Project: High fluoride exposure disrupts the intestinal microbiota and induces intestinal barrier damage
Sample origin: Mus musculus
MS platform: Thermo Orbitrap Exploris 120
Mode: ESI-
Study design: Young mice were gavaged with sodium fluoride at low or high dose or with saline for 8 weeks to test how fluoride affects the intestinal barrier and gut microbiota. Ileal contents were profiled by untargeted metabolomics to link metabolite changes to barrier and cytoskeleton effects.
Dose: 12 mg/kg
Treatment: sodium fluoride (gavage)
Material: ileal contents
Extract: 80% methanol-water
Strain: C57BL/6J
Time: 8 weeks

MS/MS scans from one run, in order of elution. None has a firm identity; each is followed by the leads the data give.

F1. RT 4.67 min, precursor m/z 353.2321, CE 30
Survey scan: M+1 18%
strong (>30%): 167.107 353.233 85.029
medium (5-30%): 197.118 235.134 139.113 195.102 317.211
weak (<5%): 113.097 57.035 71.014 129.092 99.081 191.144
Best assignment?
Tentatively the lipid FA 20:3;O3 (C20H34O5, [M-H]-).
Peak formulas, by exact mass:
- 353.233 C20H33O5- precursor
- 317.211 C20H29O3- (loss of 2 H2O)
- 235.134 C14H19O3-
- 197.118 C11H17O3-
- 195.102 C11H15O3-
- 167.107 C10H15O2-
- 139.113 C9H15O-
- 113.097 C7H13O-
- 85.029 C4H5O2-

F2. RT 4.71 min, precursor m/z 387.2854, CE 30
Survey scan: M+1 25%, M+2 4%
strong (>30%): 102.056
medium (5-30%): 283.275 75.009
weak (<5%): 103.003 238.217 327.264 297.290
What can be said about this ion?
Tentatively Lauramidopropyl betaine, CCCCCCCCCCCC(=O)NCCC[N+](C)(C)CC(=O)[O-] or a related isomer (C19H38N2O3, [M+HCOO]-).
Peak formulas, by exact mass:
- 283.275 C17H35N2O-
- 102.056 C4H8NO2-
- 75.009 C2H3O3-
Chance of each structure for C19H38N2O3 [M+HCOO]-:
- Lauramidopropyl betaine, CCCCCCCCCCCC(=O)NCCC[N+](C)(C)CC(=O)[O-], p=0.67
- other, p=0.33

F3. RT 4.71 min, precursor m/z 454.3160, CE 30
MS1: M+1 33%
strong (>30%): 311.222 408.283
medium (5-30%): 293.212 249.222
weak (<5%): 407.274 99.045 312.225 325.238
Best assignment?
Best ion formula, uncertain: C25H44NO6-. Likely class: Fatty Acyls.
Peak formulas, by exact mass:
- 311.222 C18H31O4-
- 293.212 C18H29O3-
- 249.222 C17H29O-
- 99.045 C5H7O2-

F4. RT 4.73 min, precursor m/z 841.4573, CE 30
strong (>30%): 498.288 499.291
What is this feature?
Composition C43H69O16-; not identified further. A better scan would help confirm this. The spectrum may be mixed.

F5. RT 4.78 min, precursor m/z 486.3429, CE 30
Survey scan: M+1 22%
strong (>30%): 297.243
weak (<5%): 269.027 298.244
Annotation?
Best ion formula, uncertain: C26H48NO7-.
Peak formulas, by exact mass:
- 297.243 C18H33O3-

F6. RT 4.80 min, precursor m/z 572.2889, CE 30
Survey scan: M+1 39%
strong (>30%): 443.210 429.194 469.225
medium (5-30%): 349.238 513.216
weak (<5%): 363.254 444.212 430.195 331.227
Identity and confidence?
Neutral losses: C3H9N to 513.216. Tentative formulas, best first: C28H46NO9S- (score 0.38, explains 82%).

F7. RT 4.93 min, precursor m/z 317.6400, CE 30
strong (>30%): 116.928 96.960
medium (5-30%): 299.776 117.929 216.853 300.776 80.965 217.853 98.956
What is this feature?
Reads as inorganic or metal-containing ion. The spectrum may be mixed.

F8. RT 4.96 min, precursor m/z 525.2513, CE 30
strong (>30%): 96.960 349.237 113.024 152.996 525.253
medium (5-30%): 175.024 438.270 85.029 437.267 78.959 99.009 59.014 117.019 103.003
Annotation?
Small ions: 117.019 C4H5O4-, 113.024 C5H5O3-, 103.003 C3H3O4-, 99.009 C4H3O3-, 85.029 C4H5O2-, 59.014 C2H3O2-. The spectrum may be mixed.
